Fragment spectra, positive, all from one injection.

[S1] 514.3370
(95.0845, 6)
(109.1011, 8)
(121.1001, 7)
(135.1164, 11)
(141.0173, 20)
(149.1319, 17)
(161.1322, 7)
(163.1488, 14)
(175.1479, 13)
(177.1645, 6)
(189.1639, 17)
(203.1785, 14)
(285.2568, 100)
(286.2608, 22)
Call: Tentatively Pregnanediol glucuronide, CC(O)C1CCC2C3CCC4CC(OC5OC(C(=O)O)C(O)C(O)C5O)CCC4(C)C3CCC12C or a related isomer (C27H44O8, [M+NH4]+). Likely class: Steroids and steroid derivatives. Confidence 0.57. Elutes at 5.1 min.
Ranked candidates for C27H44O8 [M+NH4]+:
- 0.57 Pregnanediol glucuronide, CC(O)C1CCC2C3CCC4CC(OC5OC(C(=O)O)C(O)C(O)C5O)CCC4(C)C3CCC12C
- 0.04 CC(O)C1CCC2C3CCC4CC(OC5C(O)OC(C(=O)O)C(O)C5O)CCC4(C)C3CCC12C
- 0.03 CC1CC2CC(OC3OC(C(=O)O)C(O)C(O)C3O)CCC2(C)C2CCC3(C)C(CCC3(C)O)C12
- 0.03 CC(OC1OC(C(=O)O)C(O)C(O)C1O)C1CCC2C3CCC4CC(O)CCC4(C)C3CCC12C (in silico)
- 0.33 not listed
Annotated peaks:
- 285.2568 C21H33+
- 203.1785 C15H23+
- 189.1639 C14H21+
- 177.1645 C13H21+
- 175.1479 C13H19+
- 163.1488 C12H19+
- 161.1322 C12H17+
- 149.1319 C11H17+
- 141.0173 C6H5O4+
- 135.1164 C10H15+
- 121.1001 C9H13+
- 109.1011 C8H13+
- 95.0845 C7H11+

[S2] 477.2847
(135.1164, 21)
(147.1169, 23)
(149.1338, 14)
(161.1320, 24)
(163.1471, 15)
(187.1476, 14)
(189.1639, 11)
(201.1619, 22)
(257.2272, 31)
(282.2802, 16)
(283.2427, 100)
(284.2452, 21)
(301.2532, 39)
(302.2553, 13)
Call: Tentative composition C27H41O7+. Elutes at 5.2 min.

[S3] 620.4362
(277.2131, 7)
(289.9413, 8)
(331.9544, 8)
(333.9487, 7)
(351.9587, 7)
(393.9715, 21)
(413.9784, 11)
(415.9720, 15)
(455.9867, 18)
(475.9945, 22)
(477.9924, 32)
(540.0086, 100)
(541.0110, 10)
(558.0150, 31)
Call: Tentative composition C32H62NO10+. The call may need more than this one scan. Much of the strong signal is not assigned to this ion. Elutes at 6.6 min.

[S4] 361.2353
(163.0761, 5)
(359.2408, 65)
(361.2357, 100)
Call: Tentative composition C20H34NaO4+. Another ion of the same compound would help confirm this. Elutes at 5.9 min.

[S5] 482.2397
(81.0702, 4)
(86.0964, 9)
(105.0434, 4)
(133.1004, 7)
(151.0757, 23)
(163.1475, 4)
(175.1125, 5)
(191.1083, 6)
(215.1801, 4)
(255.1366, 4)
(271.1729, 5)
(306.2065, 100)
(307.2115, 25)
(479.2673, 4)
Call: Precursor loses C6H8O6 to 306.2065. Fragments with one fitting formula: 151.0757 C9H11O2+, 86.0964 C5H12N+. Elutes at 4.5 min.

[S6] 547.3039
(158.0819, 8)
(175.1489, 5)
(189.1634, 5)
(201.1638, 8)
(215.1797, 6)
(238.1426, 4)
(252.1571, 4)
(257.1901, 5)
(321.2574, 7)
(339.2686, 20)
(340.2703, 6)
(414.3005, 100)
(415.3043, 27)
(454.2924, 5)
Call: Composition C26H47N2O8S+; not identified further. Elutes at 4.6 min.

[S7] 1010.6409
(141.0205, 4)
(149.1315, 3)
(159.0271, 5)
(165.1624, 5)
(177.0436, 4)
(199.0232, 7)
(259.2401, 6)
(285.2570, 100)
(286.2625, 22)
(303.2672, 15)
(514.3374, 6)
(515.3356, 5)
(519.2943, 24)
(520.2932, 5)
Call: Tentatively Pregnanediol glucuronide, CC(O)C1CCC2C3CCC4CC(OC5OC(C(=O)O)C(O)C(O)C5O)CCC4(C)C3CCC12C or a related isomer (C27H44O8, [2M+NH4]+). Likely class: Steroids and steroid derivatives. Another ion of the same compound would help confirm this. Confidence 0.52. Elutes at 5.1 min.
Annotated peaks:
- 519.2943 C29H43O8+
- 515.3356 C31H47O6+
- 514.3374 C27H48NO8+
- 303.2672 C21H35O+
- 285.2570 C21H33+
- 199.0232 C8H7O6+

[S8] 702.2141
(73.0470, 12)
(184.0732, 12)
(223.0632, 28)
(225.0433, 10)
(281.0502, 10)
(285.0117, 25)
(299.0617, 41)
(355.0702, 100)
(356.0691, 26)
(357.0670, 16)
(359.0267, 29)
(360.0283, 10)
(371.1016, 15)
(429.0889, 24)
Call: Reads as siloxane background ion. Confidence 0.95. Elutes at 9.3 min.

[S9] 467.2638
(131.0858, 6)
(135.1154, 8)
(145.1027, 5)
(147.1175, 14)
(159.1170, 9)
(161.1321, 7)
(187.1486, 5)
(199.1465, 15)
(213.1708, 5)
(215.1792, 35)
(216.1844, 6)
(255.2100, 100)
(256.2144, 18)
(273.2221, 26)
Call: Tentatively Androsterone glucuronide, CC12CCC3C(CCC4CC(OC5OC(C(=O)O)C(O)C(O)C5O)CCC43C)C1CCC2=O or a related isomer (C25H38O8, [M+H]+). Likely class: Steroids and steroid derivatives. Confidence 0.58. Elutes at 4.8 min.
Ranked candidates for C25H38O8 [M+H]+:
- 0.58 Androsterone glucuronide, CC12CCC3C(CCC4CC(OC5OC(C(=O)O)C(O)C(O)C5O)CCC43C)C1CCC2=O
- 0.15 5alpha-dihydrotestosterone 17-O-(beta-glucuronate), CC12CCC(=O)CC1CCC1C2CCC2(C)C(OC3OC(C(=O)O)C(O)C(O)C3O)CCC12
- 0.04 CC12CCC3C(CCC4CC(OC(=O)C(O)C(O)C(O)C(O)C=O)CCC43C)C1CCC2=O
- 0.03 CC12CCC3C(CCC4CC(OC(=O)C5OC(O)C(O)C(O)C5O)CCC43C)C1CCC2=O
- 0.20 not listed
Annotated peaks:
- 255.2100 C19H27+
- 215.1792 C16H23+
- 187.1486 C14H19+
- 161.1321 C12H17+
- 159.1170 C12H15+
- 147.1175 C11H15+
- 131.0858 C10H11+

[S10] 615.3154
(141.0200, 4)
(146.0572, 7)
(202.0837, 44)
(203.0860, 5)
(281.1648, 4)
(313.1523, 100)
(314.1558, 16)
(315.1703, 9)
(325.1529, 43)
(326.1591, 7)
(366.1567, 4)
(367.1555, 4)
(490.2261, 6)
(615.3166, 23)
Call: [M+Na]+ of C33H44N4O6, probably Urobilinogen, CCC1=C(C)C(Cc2[nH]c(Cc3[nH]c(CC4NC(=O)C(C)=C4CC)c(C)c3CCC(=O)O)c(CCC(=O)O)c2C)NC1=O. Likely class: Tetrapyrroles and derivatives. Confidence 0.72. Elutes at 5.3 min.
Ranked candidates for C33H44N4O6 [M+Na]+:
- 0.72 Urobilinogen, CCC1=C(C)C(Cc2[nH]c(Cc3[nH]c(CC4NC(=O)C(C)=C4CC)c(C)c3CCC(=O)O)c(CCC(=O)O)c2C)NC1=O
- 0.08 CCC1=C(C)C(Cc2[nH]c(Cc3[nH]c(CC4NC(=O)C(CC)=C4C)c(C)c3CCC(=O)O)c(CCC(=O)O)c2C)NC1=O
- 0.20 not listed
Annotated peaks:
- 615.3166 C33H44N4NaO6+ (precursor)
- 366.1567 C22H21N3NaO+
- 325.1529 C17H22N2NaO3+
- 315.1703 C18H23N2O3+
- 313.1523 C16H22N2NaO3+
- 281.1648 C18H21N2O+
- 202.0837 C10H13NNaO2+
- 146.0572 C7H9NNaO+

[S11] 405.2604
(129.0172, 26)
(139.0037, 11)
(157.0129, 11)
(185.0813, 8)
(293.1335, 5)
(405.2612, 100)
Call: Tentative composition C22H38NaO5+. A better scan would help confirm this. Confidence 0.82. Elutes at 7.4 min.
Annotated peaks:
- 405.2612 C22H38NaO5+ (precursor)
- 185.0813 C9H13O4+
- 157.0129 C6H5O5+
- 129.0172 C5H5O4+

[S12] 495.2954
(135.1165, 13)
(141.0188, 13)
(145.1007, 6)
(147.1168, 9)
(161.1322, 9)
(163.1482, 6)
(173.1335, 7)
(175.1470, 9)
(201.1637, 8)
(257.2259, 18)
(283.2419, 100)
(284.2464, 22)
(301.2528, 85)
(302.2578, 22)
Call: Ion C27H43O8+, likely [M+H]+ of C27H42O8; structure open. Likely class: Steroids and steroid derivatives. Confidence 0.76. Elutes at 5.2 min.
Ranked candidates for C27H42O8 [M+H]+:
- 0.19 CC(=O)C1CCC2C3CCC4CC(OC5OC(C(=O)O)C(O)C(O)C5O)CCC4(C)C3CCC12C (in silico)
- 0.81 not listed
Annotated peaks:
- 301.2528 C21H33O+
- 283.2419 C21H31+
- 257.2259 C19H29+
- 201.1637 C15H21+
- 175.1470 C13H19+
- 163.1482 C12H19+
- 161.1322 C12H17+
- 147.1168 C11H15+
- 145.1007 C11H13+
- 141.0188 C6H5O4+
- 135.1165 C10H15+

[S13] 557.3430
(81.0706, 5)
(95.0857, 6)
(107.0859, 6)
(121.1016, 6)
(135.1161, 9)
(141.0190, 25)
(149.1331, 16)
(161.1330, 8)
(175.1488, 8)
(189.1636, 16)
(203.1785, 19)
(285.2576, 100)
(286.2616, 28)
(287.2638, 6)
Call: Ion C28H49N2O9+, likely [M+NH4]+ of C28H45NO9; structure open. Likely class: Steroids and steroid derivatives. Confidence 0.76. Elutes at 5.1 min.
Ranked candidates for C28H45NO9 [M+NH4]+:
- 0.07 CC(OC1OC(C(=O)O)C(O)C(O)C1O)C1CCC2C3CCC4CC(OC(N)=O)CCC4(C)C3CCC12C (in silico)
- 0.03 CC(OC(N)=O)C1CCC2C3CCC4CC(OC5OC(C(=O)O)C(O)C(O)C5O)CCC4(C)C3CCC12C (in silico)
- 0.90 not listed
Annotated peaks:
- 285.2576 C21H33+
- 203.1785 C15H23+
- 189.1636 C14H21+
- 175.1488 C13H19+
- 161.1330 C12H17+
- 149.1331 C11H17+
- 141.0190 C6H5O4+
- 135.1161 C10H15+
- 121.1016 C9H13+
- 107.0859 C8H11+
- 95.0857 C7H11+
- 81.0706 C6H9+

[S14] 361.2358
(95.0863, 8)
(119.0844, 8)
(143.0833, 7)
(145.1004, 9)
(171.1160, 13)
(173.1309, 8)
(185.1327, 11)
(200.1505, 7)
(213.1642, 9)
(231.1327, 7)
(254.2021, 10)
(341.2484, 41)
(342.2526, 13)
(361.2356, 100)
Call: Tentative composition C20H34NaO4+. A better scan would help confirm this. Elutes at 4.8 min.

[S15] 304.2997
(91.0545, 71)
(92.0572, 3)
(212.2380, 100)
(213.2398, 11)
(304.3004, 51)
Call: [M]+ of C21H38N: Benzododecinium, CCCCCCCCCCCC[N+](C)(C)Cc1ccccc1, or an isomer much like it. Elutes at 6.4 min.

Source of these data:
Organism: Homo sapiens
MS platform: maXis
Material: urine
Treatment: flash freeze
Title: Urine Storage Study 5.16.22
Accession: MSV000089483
